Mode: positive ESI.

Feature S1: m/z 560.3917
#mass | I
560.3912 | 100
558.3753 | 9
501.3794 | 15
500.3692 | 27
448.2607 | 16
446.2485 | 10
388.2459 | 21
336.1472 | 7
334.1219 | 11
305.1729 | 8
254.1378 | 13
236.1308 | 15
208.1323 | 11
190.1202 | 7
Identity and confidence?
C31H55NNaO6+; most likely C31H55NO6 as [M+Na]+. No structure assigned. (p = 0.80). Eluted at 617 s.

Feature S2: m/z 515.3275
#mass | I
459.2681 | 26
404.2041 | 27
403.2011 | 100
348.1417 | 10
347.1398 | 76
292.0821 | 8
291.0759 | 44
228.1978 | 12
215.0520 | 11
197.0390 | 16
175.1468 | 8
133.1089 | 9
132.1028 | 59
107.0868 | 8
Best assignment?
Low-mass fragments fit 132.1028 C6H14NO2+. Ranked ion formulas (unconfirmed): C33H43N2O3+ (score 0.08, explains 47%). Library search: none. Eluted at 618 s.

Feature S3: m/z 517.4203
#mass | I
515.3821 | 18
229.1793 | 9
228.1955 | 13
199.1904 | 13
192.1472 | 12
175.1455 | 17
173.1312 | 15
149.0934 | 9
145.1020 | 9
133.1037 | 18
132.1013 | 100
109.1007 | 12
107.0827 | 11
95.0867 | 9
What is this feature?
Tentative composition C28H57N2O6+. (p = 0.58). Eluted at 621 s.
Chance of each structure for C28H56N2O6 [M+H]+: CCCCCCCCCCC1COCCN2CCOCCOCCN(CCOCCOCC2)CCO1: 0.21; something else: 0.79

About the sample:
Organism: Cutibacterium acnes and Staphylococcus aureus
MS platform: maXis
Sample metadata: medium: BHI with XAD16; material: culture XAD16 extract; strain: KPA171202 and JE2; extract: methanol-water (4:1); setting: anaerobic; method: C18 reversed phase, maXis Q-TOF, ESI positive; treatment: coculture
Data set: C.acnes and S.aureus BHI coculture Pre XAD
